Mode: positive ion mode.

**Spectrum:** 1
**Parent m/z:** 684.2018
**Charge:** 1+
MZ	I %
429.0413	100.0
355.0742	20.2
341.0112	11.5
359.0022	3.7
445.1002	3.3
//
Reads as siloxane background ion. A better scan would help confirm this. Confidence 0.93. It comes off at 1306 s.

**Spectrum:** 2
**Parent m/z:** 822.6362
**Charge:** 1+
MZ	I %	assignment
184.0383	100.0	C11H6NO2+
763.5709	50.2
639.6410	10.6	C45H83O+ (C3H6NO6P lost)
762.6214	4.3
184.7999	2.0
//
Likely formula C48H88NO7P ([M+H]+, ion C48H89NO7P+). A better scan would help confirm this. Confidence 0.75. It comes off at 1308 s.

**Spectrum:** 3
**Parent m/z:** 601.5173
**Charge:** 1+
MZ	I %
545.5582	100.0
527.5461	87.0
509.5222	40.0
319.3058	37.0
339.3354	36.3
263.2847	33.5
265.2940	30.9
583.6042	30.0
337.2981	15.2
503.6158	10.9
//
Ion formula probably C39H69O4+. Much of the strong signal is not assigned to this ion. It comes off at 1350 s.

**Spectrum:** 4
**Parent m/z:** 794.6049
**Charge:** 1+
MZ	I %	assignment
184.0358	100.0	C4H11NO5P+
653.5409	40.8
735.5499	30.4
734.5349	28.2
526.3389	13.4	C29H51O6P+•
508.4170	2.4
//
Likely formula C46H84NO7P ([M+H]+, ion C46H85NO7P+). A better scan would help confirm this. Confidence 0.75. It comes off at 1301 s.

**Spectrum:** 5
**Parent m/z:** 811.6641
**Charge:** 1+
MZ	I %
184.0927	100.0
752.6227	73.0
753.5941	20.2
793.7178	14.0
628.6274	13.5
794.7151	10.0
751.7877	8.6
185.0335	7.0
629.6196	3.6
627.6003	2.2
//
Ion formula probably C47H92N2O6P+. A better scan would help confirm this. It comes off at 1330 s.

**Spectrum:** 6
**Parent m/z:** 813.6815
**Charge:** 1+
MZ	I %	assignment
184.0282	100.0	C8H9O3P+•
795.6981	20.1
689.6047	15.8
667.5875	2.6
//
Ion formula probably C47H94N2O6P+. A better scan would help confirm this. Confidence 0.67. It comes off at 1380 s.

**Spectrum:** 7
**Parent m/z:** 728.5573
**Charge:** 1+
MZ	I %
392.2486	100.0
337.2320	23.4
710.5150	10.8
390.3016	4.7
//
A weak lead: PE O-36:3, C41H78NO7P, [M+H]+. A better scan would help confirm this. Confidence 0.67. It comes off at 1326 s.

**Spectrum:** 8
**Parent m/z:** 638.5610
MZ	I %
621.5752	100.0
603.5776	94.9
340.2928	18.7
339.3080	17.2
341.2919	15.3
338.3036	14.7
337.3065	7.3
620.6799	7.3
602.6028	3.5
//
Ion formula probably C39H74NO5+. The selected precursor is its M+2 isotope peak. It comes off at 1353 s.

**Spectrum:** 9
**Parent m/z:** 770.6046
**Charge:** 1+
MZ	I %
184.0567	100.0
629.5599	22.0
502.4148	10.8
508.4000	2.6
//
Composition C44H85NO7P+; not identified further. A better scan would help confirm this. It comes off at 1316 s.

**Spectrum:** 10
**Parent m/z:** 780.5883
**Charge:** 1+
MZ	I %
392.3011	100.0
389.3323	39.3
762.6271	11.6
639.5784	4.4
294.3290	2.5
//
Composition C45H83NO7P+; not identified further. It comes off at 1366 s.

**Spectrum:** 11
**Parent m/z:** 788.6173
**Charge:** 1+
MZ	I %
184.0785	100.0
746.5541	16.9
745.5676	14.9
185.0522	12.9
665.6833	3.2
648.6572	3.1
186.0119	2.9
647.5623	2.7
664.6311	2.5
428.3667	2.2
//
Ion formula probably C44H87NO8P+. A better scan would help confirm this. Much of the strong signal is not assigned to this ion. It comes off at 1354 s.

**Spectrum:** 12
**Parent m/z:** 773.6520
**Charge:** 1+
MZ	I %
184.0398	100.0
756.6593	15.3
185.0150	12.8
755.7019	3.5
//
Ion formula probably C44H90N2O6P+. A better scan would help confirm this. It comes off at 1370 s.

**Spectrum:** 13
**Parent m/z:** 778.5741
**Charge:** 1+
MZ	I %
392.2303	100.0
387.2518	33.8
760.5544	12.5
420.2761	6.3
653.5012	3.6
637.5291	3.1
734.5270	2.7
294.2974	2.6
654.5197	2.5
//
Composition C45H81NO7P+; not identified further. A better scan would help confirm this. Confidence 0.96. It comes off at 1345 s.

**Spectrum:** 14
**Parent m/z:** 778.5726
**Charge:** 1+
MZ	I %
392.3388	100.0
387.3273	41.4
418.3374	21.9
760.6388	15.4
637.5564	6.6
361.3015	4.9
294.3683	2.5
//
Ion formula probably C45H81NO7P+. It comes off at 1318 s.

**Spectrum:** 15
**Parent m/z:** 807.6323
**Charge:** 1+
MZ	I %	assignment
624.5685	100.0
748.5612	37.8	C42H80NNaO6P+ (C3H9N lost)
146.9818	10.3	C2H5NaO4P+
807.6364	3.2	C45H89N2NaO6P+ (precursor)
584.5764	2.4
602.5874	2.2
//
A weak lead: SM 40:2;O2, C45H89N2O6P, [M+Na]+. Confidence 0.51. It comes off at 1340 s.

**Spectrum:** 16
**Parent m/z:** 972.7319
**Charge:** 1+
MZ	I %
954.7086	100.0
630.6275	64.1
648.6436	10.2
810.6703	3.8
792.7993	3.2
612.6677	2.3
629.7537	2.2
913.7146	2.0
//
Ion formula probably C54H102NO13+. A better scan would help confirm this. It comes off at 1381 s.

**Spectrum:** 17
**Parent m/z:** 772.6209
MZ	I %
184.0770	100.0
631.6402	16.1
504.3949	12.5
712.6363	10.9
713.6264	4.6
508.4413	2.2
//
Ion formula probably C44H87NO7P+. It comes off at 1369 s.

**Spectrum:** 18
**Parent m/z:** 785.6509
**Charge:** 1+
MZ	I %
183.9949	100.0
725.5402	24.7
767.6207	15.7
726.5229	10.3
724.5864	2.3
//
Ion formula probably C45H90N2O6P+. It comes off at 1355 s.

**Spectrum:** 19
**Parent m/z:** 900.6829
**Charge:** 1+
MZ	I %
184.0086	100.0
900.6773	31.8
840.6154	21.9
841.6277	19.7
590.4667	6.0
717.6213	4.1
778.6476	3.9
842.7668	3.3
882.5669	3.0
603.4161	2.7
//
Ion formula probably C54H95NO7P+. A better scan would help confirm this. It comes off at 1373 s.

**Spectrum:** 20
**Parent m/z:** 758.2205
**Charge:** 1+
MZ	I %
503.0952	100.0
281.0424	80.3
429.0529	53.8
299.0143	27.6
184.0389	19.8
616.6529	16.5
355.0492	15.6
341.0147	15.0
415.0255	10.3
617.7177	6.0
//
Reads as siloxane background ion. A better scan would help confirm this. Confidence 0.93. It comes off at 1367 s.

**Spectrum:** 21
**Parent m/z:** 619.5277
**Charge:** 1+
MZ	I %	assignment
619.5288	100.0	C39H71O5+ (precursor)
527.4819	60.0	C36H63O2+ (C3H8O3 lost)
545.4924	59.1	C36H65O3+ (C3H6O2 lost)
601.5182	45.0	C39H69O4+ (H2O lost)
95.0852	20.1	C7H11+
109.1009	17.9	C8H13+
97.1008	13.3	C7H13+
121.1010	12.6	C9H13+
135.1168	12.3	C10H15+
123.1167	12.1	C9H15+
//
Likely formula C39H70O5 ([M+H]+, ion C39H71O5+). Confidence 0.85. It comes off at 1351 s.

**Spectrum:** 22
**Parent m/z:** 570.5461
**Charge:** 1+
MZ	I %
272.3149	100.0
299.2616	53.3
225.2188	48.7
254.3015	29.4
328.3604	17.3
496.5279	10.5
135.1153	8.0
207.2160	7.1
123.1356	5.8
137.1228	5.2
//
Ion formula probably C35H72NO4+. A better scan would help confirm this. It comes off at 1362 s.

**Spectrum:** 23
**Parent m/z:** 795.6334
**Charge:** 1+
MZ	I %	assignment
612.5683	100.0
736.5618	43.7	C41H80NNaO6P+ (C3H9N lost)
146.9818	11.8	C2H5NaO4P+
795.6357	3.4	C44H89N2NaO6P+ (precursor)
590.5872	2.6
572.5764	2.5
//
Likely formula C44H89N2O6P ([M+Na]+, ion C44H89N2NaO6P+). Confidence 0.76. It comes off at 1364 s.

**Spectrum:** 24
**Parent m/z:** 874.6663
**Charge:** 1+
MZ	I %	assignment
814.6447	100.0	C50H89NO5P+ (C2H4O2 lost)
815.6263	62.8
184.0498	57.0
526.3790	14.0
813.6701	6.4
588.4885	3.5
690.6542	3.2
691.6669	2.6
//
Likely formula C52H92NO7P ([M+H]+, ion C52H93NO7P+). Likely class: Glycerophospholipids. A better scan would help confirm this. Confidence 0.84. It comes off at 1378 s.

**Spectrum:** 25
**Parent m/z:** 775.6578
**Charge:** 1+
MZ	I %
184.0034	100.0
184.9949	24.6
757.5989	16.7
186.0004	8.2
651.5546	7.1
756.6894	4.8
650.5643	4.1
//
Ion formula probably C44H90N2O6P+. The selected precursor is its M+2 isotope peak. It comes off at 1364 s.

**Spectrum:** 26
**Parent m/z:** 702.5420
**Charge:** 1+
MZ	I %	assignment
364.2169	100.0
339.2655	25.6	C17H40O4P+
390.2704	19.5
684.5378	13.5
313.2254	3.5
392.2376	2.7
//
Ion formula probably C39H77NO7P+. Confidence 0.61. It comes off at 1308 s.

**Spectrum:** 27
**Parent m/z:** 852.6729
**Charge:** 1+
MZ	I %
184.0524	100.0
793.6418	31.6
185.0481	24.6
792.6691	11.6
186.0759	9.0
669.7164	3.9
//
A weak lead: PC O-42:5, C50H92NO7P, [M+H]+. The selected precursor is its M+2 isotope peak. Confidence 0.63. It comes off at 1380 s.

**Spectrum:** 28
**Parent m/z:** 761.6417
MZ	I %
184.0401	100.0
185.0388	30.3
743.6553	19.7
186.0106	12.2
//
Ion formula probably C43H88N2O6P+. The selected precursor is its M+2 isotope peak. It comes off at 1333 s.

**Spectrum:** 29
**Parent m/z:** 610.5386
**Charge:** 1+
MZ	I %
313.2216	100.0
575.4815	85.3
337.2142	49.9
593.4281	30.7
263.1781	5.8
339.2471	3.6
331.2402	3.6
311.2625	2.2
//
Ion formula probably C37H72NO5+. Much of the strong signal is not assigned to this ion. It comes off at 1344 s.

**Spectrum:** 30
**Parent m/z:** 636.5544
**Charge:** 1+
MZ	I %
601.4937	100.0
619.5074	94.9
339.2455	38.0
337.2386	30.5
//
Ion formula probably C39H74NO5+. A better scan would help confirm this. Much of the strong signal is not assigned to this ion. It comes off at 1349 s.

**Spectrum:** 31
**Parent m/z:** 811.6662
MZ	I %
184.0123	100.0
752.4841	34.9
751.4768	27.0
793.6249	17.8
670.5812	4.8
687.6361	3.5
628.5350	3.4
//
Probably SM 42:3;O2, C47H91N2O6P, as [M+H]+. A better scan would help confirm this. Confidence 0.76. It comes off at 1364 s.

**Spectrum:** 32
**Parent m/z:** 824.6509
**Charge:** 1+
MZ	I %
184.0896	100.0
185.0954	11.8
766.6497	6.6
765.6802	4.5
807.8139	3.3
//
Ion formula probably C48H91NO7P+. A better scan would help confirm this. It comes off at 1382 s.

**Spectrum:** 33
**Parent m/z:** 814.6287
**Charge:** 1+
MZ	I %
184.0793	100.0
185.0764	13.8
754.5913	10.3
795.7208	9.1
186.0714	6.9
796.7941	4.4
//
Ion formula probably C46H89NO8P+. A better scan would help confirm this. Much of the strong signal is not assigned to this ion. It comes off at 1330 s.

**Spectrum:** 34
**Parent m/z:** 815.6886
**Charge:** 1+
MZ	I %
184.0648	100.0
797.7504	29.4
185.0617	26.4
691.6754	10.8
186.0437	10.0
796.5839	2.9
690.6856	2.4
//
Probably SM 42:2;O2, C47H93N2O6P, as [M+H]+. The selected precursor is its M+2 isotope peak. Confidence 0.71. It comes off at 1383 s.

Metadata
Organism: Homo sapiens
Instrument: LTQ Velos ETD
Sample metadata: clinical group: undiagnosed disease network participant (proband or relative); method: LC-MS/MS lipidomics positive mode; material: blood plasma
Project: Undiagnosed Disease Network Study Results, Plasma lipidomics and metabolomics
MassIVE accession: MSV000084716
